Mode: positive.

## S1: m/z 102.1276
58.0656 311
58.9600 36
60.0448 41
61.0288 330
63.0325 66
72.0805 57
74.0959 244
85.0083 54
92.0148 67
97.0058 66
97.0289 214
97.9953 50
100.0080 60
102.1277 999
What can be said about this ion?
Best ion formula, uncertain: C6H16N+. This spectrum alone may not be enough to confirm it. Elutes at 840 s.

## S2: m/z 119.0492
51.0230 39
63.0235 39
65.0395 61 C5H5+ (C3H2O lost)
68.9526 56
88.9641 52
89.0398 47
91.0548 999 C7H7+ (CO lost)
92.0572 123
100.1133 42
102.0967 43
105.0466 39
112.9781 83
113.9791 69
119.0493 215 precursor
Best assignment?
Ion C8H7O+, likely [M+H]+ of C8H6O; structure open. A better scan would help confirm this. Elutes at 819 s.
Structure candidates for C8H6O [M+H]+, most likely first: Benzofuran, c1ccc2occc2c1 (0.15); Isobenzofuran, c1ccc2cocc2c1 (0.06); something else (0.79)

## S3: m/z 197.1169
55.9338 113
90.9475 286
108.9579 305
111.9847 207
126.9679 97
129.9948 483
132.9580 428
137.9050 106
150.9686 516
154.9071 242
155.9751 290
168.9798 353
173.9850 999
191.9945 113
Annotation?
Best ion formula, uncertain: C11H17O3+. Possibly formed in the source. Much of the strong signal is not assigned to this ion. Elutes at 825 s.

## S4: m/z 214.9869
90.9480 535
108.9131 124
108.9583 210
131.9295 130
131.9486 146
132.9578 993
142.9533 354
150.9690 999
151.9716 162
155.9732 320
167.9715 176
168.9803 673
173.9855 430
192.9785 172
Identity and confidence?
Reads as inorganic or metal-containing ion. Elutes at 867 s.

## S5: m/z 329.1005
91.0540 138 C7H7+
109.0651 66 C7H9O+
118.0415 17
119.0494 407 C8H7O+
119.0854 19
120.0545 24
121.0288 32
137.0589 46 C8H9O2+ (C10H8O4 lost)
147.0441 999 C9H7O2+ (C9H10O4 lost)
148.0482 44
156.0542 19
165.0548 53 C9H9O3+ (C9H8O3 lost)
184.0506 25
311.0550 79
Best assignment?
Best ion formula, uncertain: C18H17O6+. Elutes at 857 s.

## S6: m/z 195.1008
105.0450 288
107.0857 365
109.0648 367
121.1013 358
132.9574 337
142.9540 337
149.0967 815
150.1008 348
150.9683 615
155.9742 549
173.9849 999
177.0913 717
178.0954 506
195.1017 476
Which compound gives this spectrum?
Ion C11H15O3+, likely [M+H]+ of C11H14O3; structure open. Much of the strong signal is not assigned to this ion. Elutes at 857 s.

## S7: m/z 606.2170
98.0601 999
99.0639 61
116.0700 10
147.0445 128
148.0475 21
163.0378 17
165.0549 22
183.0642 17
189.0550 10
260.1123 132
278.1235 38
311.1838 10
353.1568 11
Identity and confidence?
By mass alone: 98.0601 C5H8NO+. No confident formula. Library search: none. Elutes at 820 s.

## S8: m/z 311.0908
91.0546 55 C7H7+
93.0704 56 C7H9+
118.0561 45
119.0497 221 C8H7O+ (C10H8O4 lost)
119.0833 50
121.1002 62
123.0879 46
147.0442 999 C9H7O2+ (C9H8O3 lost)
148.0470 91
162.0548 63
165.0718 102
231.0316 53
271.2626 44
309.1628 58
Identity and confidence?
Ion C18H15O5+, likely [M+H]+ of C18H14O5; structure open. Elutes at 874 s.

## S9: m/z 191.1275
57.0350 52
71.0853 589 C5H11+ (C4H8O4 lost)
89.0598 60 C4H9O2+ (C5H10O2 lost)
90.9467 56
99.0799 999 C6H11O+ (C3H8O3 lost)
108.9585 53
116.9726 115
117.0916 262 C6H13O2+ (C3H6O2 lost)
119.0507 52
133.1031 47
135.1028 101
154.9078 51
159.0450 56
173.1175 156 C9H17O3+ (H2O lost)
Best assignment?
Ion C9H19O4+, likely [M+H]+ of C9H18O4; structure open. A better scan would help confirm this. Elutes at 854 s.
Structure candidates for C9H18O4 [M+H]+, most likely first: [(2R)-2,3-dihydroxypropyl] hexanoate, CCCCCC(=O)OCC(O)CO (0.28); something else (0.72)

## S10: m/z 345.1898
91.0542 213 C7H7+
105.0705 221 C8H9+
119.0489 214 C8H7O+
119.0846 107 C9H11+
147.0442 999 C9H7O2+ (C8H22O5 lost)
161.0958 110 C11H13O+ (C6H16O6 lost)
163.0397 273 C9H7O3+ (C8H22O4 lost)
183.0669 135
217.1595 156 C15H21O+ (C2H8O6 lost)
235.1687 293 C15H23O2+ (C2H6O5 lost)
245.1527 263
263.1644 349 C16H23O3+ (CH6O4 lost)
281.1748 203 C16H25O4+ (CH2O2 + H2O lost)
291.1595 200 C17H23O4+ (3 H2O lost)
Identity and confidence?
Best ion formula, uncertain: C17H29O7+. This spectrum alone may not be enough to confirm it. Elutes at 881 s.
Structure candidates for C17H28O7 [M+H]+, most likely first: C=CCOCC(COCC1CO1)(COCC1CO1)COCC1CO1 (0.07); C=CCOCCOCC1OC2OC(C)(C)OC2C2OC(C)(C)OC12 (0.03); something else (0.90)

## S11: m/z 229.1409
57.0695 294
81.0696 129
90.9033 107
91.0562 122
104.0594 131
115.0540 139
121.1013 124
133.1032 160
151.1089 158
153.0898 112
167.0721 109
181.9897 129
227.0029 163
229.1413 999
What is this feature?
By mass alone: 57.0695 C4H9+. No confident formula. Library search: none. Elutes at 821 s.

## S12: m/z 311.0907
91.0547 247 C7H7+
105.0457 27
108.9733 22
109.1013 30
119.0492 352 C8H7O+ (C10H8O4 lost)
135.0434 23
146.0588 34
147.0441 999 C9H7O2+ (C9H8O3 lost)
148.0488 52
153.1301 22
153.9792 24
170.9731 34
233.1156 26
281.1716 22
What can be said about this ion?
Composition C18H15O5+; not identified further. A better scan would help confirm this. Elutes at 847 s.

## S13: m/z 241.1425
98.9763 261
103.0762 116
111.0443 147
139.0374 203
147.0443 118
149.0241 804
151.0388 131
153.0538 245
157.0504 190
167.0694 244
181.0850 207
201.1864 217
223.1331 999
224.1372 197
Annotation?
Composition C13H21O4+; not identified further. Elutes at 826 s.

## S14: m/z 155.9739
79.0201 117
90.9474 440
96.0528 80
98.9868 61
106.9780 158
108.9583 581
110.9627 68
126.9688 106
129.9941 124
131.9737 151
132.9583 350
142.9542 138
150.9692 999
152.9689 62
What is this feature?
Reads as inorganic or metal-containing ion. Elutes at 860 s.

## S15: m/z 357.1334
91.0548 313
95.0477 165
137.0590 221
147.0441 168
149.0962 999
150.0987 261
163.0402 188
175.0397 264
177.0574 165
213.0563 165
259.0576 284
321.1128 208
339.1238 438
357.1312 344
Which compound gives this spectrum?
Losses from the precursor: H2O to 339.1238, 2 H2O to 321.1128. By mass alone: 149.0962 C10H13O+, 91.0548 C7H7+. No confident formula. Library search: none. Elutes at 836 s.

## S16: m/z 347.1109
91.0543 86 C7H7+
95.0493 39
109.0640 38
115.0542 30
119.0491 270 C8H7O+
121.0271 30
135.0437 56 C8H7O2+
137.0586 65
147.0436 999 C9H7O2+
148.0486 37
163.0374 45
165.0548 104 C9H9O3+ (C9H10O4 lost)
183.0650 74 C9H11O4+ (C9H8O3 lost)
263.1658 51
What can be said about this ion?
Best ion formula, uncertain: C18H19O7+. Elutes at 863 s.

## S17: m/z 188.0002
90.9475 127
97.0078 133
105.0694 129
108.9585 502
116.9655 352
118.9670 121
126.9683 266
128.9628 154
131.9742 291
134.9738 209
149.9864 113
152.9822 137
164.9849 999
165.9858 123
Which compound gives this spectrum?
No confident formula. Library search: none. Elutes at 853 s.

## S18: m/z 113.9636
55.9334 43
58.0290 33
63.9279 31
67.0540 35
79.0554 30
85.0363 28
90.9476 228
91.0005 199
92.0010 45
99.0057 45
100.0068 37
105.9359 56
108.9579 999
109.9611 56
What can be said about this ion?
Reads as inorganic or metal-containing ion. Elutes at 828 s.

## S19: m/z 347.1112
91.0538 136 C7H7+
92.0567 21
109.0646 45 C7H9O+
119.0487 243 C8H7O+
121.0664 24
139.0395 22
141.0916 18
144.0513 19
147.0438 999 C9H7O2+
148.0484 47
151.0749 17
163.0400 44 C9H7O3+ (C9H12O4 lost)
164.0452 18
165.0535 59
Best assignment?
Best ion formula, uncertain: C18H19O7+. Elutes at 839 s.

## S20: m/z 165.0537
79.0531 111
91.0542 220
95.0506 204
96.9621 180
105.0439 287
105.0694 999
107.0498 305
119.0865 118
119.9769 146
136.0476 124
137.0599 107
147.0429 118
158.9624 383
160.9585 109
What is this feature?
Composition C9H9O3+; not identified further. Elutes at 839 s.

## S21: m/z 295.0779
103.0533 176 C8H7+ (C4H9NaO7 lost)
105.0450 75
109.1010 86 C8H13+ (C4H3NaO7 lost)
121.0300 77
137.0957 95 C9H13O+ (C3H3NaO6 lost)
142.0797 75
157.0298 90
182.0718 126
211.0264 81
216.1057 86
221.0591 113
235.0738 194
249.0365 999 C10H10NaO6+ (C2H6O lost)
250.0728 92
What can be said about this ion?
Best ion formula, uncertain: C12H16NaO7+. Elutes at 850 s.

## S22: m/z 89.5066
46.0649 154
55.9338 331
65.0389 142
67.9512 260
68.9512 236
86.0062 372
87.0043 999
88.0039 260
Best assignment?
No confident formula. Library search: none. Elutes at 838 s.

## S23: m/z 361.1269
91.0543 220 C7H7+
95.0499 66 C6H7O+
97.0272 48
119.0490 400 C8H7O+
123.0442 105 C7H7O2+
135.0441 81 C8H7O2+
147.0441 999 C9H7O2+
148.0473 50
151.0748 55 C9H11O2+
163.0388 292 C9H7O3+ (C10H14O4 lost)
165.0548 326 C9H9O3+ (C10H12O4 lost)
177.0552 44 C10H9O3+ (C9H12O4 lost)
179.0719 86
330.1048 42
Which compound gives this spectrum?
Ion C19H21O7+, likely [M+H]+ of C19H20O7; structure open. Class: Cinnamic acids and derivatives. Elutes at 879 s.

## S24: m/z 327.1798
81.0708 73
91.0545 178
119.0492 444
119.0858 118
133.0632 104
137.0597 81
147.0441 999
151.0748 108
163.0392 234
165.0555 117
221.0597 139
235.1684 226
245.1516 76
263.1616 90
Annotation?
Candidate ion formulas, none certain: C17H27O6+, score 0.64. If right, neutral C17H26O6, [M+H]+. Assuming C17H27O6+: main product ions: 235.1684 C15H23O2+, 165.0555 C9H9O3+, 163.0392 C9H7O3+, 151.0748 C9H11O2+, 147.0441 C9H7O2+, 137.0597 C8H9O2+, 119.0858 C9H11+, 119.0492 C8H7O+, 91.0545 C7H7+, 81.0708 C6H9+. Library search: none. Elutes at 859 s.

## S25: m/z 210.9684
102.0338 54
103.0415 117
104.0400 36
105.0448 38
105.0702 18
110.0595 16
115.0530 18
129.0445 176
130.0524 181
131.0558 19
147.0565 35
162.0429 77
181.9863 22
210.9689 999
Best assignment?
No confident formula. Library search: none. Elutes at 843 s.

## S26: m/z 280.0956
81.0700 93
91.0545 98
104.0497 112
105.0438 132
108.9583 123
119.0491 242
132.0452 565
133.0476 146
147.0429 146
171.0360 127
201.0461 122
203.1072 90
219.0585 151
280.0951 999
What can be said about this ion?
By mass alone: 104.0497 C7H6N+, 91.0545 C7H7+, 81.0700 C6H9+. No confident formula. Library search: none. Elutes at 871 s.

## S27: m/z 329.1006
91.0548 134 C7H7+
111.0812 28
119.0491 428 C8H7O+
120.0533 26
121.0282 51 C7H5O2+
131.0496 27
137.0589 26
145.0641 26
147.0443 999 C9H7O2+ (C9H10O4 lost)
148.0471 77
163.0394 36
165.0553 131 C9H9O3+ (C9H8O3 lost)
237.0508 28
293.1164 23
Best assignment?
Best ion formula, uncertain: C18H17O6+. Elutes at 819 s.

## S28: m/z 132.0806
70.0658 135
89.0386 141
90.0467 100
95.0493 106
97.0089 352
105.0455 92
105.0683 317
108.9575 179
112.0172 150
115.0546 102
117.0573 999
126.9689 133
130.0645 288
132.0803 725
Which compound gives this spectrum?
Composition C9H10N+; not identified further. Elutes at 884 s.

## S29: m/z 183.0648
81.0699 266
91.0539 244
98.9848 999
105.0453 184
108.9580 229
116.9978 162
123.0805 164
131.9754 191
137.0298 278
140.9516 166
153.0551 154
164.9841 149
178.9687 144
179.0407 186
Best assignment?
Ion C9H11O4+, likely [M+H]+ of C9H10O4; structure open. Much of the strong signal is not assigned to this ion. Elutes at 860 s.

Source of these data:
Species: Stereospermum acuminatissimum
Study design: Dereplication of iridoid-type compounds in an extract of Stereospermum acuminatissimum using GNPS molecular networking.
Title: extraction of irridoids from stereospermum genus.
Keywords: iridoids
